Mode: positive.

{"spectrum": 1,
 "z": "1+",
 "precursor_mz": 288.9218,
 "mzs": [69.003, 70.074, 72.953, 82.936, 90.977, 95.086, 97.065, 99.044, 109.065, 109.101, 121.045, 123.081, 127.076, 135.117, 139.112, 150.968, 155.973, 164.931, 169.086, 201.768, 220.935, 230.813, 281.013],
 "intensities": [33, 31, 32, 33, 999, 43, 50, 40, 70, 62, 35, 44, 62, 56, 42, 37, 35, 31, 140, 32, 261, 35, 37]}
Unassigned. It comes off at 325 s.

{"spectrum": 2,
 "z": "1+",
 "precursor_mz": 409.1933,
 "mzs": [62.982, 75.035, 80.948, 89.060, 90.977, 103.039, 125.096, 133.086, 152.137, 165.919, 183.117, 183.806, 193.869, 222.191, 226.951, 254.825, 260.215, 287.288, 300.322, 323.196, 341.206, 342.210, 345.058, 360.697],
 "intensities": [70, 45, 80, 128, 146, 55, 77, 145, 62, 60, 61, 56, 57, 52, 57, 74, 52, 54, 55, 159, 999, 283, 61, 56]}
Fragments with one fitting formula: 133.086 C6H13O3+, 103.039 C4H7O3+, 89.060 C4H9O2+. It comes off at 327 s.

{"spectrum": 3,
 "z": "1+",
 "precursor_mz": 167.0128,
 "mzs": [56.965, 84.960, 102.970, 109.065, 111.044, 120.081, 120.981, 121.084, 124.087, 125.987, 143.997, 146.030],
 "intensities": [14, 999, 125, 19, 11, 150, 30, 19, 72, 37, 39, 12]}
Likely calcium adduct ion: CaC5H7N2O2+. Confidence 0.86. It comes off at 343 s.

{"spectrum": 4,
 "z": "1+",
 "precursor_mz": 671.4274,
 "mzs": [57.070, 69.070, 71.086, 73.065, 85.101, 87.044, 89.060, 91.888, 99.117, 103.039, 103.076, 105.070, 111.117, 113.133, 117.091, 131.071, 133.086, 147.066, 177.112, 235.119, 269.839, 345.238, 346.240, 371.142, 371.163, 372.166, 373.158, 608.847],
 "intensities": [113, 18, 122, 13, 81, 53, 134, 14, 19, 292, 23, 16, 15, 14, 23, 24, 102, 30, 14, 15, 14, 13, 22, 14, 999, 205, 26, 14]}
Fragments with one fitting formula: 133.086 C6H13O3+, 103.039 C4H7O3+, 89.060 C4H9O2+, 87.044 C4H7O2+, 85.101 C6H13+, 71.086 C5H11+, 57.070 C4H9+. Ranked ion formulas (unconfirmed): C38H59N2O8+ (score 0.11, explains 97%). It comes off at 359 s.

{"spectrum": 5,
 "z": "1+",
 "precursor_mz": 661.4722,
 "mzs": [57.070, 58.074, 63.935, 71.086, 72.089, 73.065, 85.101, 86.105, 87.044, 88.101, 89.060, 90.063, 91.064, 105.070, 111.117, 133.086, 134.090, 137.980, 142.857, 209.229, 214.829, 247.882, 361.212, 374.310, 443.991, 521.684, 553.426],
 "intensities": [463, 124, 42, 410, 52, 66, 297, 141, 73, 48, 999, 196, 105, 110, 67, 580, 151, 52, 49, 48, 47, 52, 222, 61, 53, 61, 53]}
Fragments with one fitting formula: 133.086 C6H13O3+, 111.117 C8H15+, 105.070 C8H9+, 89.060 C4H9O2+, 87.044 C4H7O2+, 85.101 C6H13+, 73.065 C4H9O+, 71.086 C5H11+, 57.070 C4H9+. Often a marker: 133.086 (polyethylene glycol unit), 89.060 (polyethylene glycol unit); isomers are possible. It comes off at 361 s.

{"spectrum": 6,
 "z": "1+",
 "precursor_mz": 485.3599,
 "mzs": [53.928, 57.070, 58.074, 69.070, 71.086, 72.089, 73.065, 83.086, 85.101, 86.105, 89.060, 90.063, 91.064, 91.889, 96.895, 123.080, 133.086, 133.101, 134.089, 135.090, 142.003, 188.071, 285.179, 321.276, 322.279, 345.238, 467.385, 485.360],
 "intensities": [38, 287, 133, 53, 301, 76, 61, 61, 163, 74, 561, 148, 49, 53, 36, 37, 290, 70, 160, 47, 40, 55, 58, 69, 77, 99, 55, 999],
 "ann": ["", "C4H9+", "", "C5H9+", "C5H11+", "", "C4H9O+", "C6H11+", "C6H13+", "", "", "", "", "", "", "C8H11O+", "", "C10H13+", "", "", "", "", "", "C19H38NaO2+", "", "", "", "C29H50NaO4+ precursor"]}
Likely formula C29H50O4 ([M+Na]+, ion C29H50NaO4+). Another ion of the same compound would help confirm this. Confidence 0.89. It comes off at 361 s.

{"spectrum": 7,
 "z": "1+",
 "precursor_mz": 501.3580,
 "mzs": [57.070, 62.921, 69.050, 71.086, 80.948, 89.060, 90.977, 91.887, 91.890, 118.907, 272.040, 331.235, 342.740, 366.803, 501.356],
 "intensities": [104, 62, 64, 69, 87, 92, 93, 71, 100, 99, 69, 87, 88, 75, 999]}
Best ion formula, uncertain: C31H49O5+. A better scan would help confirm this. It comes off at 363 s.

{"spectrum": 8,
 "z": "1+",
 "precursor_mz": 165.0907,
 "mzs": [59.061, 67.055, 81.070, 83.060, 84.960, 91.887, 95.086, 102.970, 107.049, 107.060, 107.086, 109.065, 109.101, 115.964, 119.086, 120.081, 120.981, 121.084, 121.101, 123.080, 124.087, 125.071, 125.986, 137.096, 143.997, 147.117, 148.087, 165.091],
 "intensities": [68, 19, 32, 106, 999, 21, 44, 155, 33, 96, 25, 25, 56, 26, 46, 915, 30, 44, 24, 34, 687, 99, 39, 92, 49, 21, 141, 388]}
Fragments with one fitting formula: 148.087 C8H10N3+, 137.096 C9H13O+, 120.081 C8H10N+, 109.101 C8H13+, 107.060 C6H7N2+, 59.061 C2H7N2+. Often a marker: 120.081 (phenylalanine immonium); isomers are possible. It comes off at 368 s.

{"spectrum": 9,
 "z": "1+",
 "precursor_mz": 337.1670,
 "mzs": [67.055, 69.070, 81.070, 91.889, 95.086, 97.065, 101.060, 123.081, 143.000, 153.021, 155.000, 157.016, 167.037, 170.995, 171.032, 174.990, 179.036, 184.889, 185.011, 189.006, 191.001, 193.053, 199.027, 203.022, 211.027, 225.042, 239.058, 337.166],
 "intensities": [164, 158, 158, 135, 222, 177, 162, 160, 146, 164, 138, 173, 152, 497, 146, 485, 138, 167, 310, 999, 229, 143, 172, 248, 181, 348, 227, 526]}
Likely metal adduct ion. Confidence 0.88. It comes off at 401 s.

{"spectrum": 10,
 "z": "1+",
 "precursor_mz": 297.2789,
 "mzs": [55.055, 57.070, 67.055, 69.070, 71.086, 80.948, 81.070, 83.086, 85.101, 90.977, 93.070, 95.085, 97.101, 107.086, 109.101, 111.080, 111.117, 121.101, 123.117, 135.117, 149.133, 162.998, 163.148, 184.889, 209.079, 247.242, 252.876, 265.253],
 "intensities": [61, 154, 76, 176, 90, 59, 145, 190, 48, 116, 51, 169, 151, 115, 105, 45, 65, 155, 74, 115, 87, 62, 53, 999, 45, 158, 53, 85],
 "ann": ["C4H7+", "C4H9+", "C5H7+", "C5H9+", "C5H11+", "", "C6H9+", "C6H11+", "C6H13+", "", "C7H9+", "C7H11+", "C7H13+", "C8H11+", "C8H13+", "C7H11O+", "C8H15+", "C9H13+", "C9H15+", "C10H15+", "C11H17+", "", "C12H19+", "", "", "C18H31+ (loss of CH6O2)", "", "C18H33O+ (loss of CH4O)"]}
The ion is C19H37O2+. Class: Fatty Acyls. Confidence 0.99. It comes off at 406 s.

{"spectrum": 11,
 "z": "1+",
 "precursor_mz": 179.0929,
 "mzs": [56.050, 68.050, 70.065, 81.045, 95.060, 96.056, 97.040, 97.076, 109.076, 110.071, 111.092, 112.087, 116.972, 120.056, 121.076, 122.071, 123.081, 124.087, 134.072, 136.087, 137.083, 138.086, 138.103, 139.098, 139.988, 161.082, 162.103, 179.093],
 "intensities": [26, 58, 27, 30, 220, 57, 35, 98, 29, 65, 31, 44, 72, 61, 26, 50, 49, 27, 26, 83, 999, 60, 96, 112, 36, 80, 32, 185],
 "ann": ["", "C4H6N+", "", "", "C5H7N2+ (loss of C3H4N2O)", "C4H6N3+ (loss of C4H5NO)", "", "C5H9N2+ (loss of C3H2N2O)", "", "C5H8N3+ (loss of C3H3NO)", "", "C5H10N3+ (loss of C3HNO)", "", "C6H6N3+ (loss of C2H5NO)", "", "C6H8N3+ (loss of C2H3NO)", "", "", "", "C7H10N3+ (loss of HNCO)", "C6H9N4+ (loss of C2H2O)", "", "", "", "", "C8H9N4+ (loss of H2O)", "", "C8H11N4O+ precursor"]}
Likely formula C8H10N4O ([M+H]+, ion C8H11N4O+). Confidence 0.84. It comes off at 428 s.

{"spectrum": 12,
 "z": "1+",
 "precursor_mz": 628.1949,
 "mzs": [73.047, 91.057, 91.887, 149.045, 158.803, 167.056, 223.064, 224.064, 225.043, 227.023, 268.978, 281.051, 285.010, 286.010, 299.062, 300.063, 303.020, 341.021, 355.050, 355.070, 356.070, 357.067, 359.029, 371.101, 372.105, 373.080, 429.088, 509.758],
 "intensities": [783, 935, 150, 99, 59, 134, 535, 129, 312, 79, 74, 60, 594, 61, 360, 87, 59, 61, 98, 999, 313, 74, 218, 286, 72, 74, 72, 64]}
Likely siloxane background ion. Confidence 0.95. It comes off at 440 s.

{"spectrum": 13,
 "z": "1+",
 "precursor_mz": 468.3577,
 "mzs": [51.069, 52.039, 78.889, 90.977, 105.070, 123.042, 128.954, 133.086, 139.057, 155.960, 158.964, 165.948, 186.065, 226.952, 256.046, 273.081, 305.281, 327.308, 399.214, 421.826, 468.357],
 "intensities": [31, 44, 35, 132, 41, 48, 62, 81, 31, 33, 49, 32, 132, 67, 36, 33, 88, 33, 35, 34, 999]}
Fragments with one fitting formula: 133.086 C6H13O3+, 105.070 C8H9+. Often a marker: 133.086 (polyethylene glycol unit); isomers are possible. It comes off at 442 s.

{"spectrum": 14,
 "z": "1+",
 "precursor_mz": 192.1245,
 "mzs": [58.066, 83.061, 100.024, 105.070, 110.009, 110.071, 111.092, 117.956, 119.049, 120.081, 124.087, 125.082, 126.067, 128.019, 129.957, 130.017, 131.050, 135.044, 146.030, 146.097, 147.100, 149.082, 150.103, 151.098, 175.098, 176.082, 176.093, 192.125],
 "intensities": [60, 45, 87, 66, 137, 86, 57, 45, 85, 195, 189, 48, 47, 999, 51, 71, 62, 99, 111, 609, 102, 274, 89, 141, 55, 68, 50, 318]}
The ion is C9H14N5+. A better scan would help confirm this. Some main peaks are unassigned, so the spectrum may be mixed. It comes off at 499 s.

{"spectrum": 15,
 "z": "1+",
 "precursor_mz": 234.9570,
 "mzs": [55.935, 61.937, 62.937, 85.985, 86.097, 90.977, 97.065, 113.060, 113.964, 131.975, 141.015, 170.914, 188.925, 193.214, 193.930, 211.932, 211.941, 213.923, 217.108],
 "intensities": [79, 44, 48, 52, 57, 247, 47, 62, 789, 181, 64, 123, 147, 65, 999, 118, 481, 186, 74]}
Likely inorganic or metal-containing ion. Confidence 0.80. It comes off at 595 s.

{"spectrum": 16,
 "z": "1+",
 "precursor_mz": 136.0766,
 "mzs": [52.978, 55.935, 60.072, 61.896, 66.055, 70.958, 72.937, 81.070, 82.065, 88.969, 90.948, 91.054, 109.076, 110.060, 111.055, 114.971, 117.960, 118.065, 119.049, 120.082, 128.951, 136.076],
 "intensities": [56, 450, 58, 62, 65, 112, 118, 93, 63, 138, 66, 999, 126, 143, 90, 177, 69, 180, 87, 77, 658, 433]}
Best ion formula, uncertain: C8H10NO+. A better scan would help confirm this. It comes off at 596 s.
